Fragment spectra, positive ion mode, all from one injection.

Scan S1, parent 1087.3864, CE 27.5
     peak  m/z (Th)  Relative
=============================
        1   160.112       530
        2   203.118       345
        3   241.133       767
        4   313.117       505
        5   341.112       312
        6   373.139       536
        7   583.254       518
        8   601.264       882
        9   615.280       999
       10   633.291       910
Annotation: Fragments with one fitting formula: 160.112 C11H14N+.

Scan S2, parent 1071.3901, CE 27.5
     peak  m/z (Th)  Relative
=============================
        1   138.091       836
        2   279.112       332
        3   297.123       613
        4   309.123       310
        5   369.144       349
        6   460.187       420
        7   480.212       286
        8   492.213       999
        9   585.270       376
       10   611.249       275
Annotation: Not annotated.

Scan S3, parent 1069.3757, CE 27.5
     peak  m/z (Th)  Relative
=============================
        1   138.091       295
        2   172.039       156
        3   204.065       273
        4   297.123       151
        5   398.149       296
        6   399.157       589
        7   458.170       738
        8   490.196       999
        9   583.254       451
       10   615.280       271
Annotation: Unassigned.

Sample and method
Study organism: Carica papaya
MS platform: Q Exactive
Project: Reference metabolome of Carica papaya, several tissues, redundant spectra removed
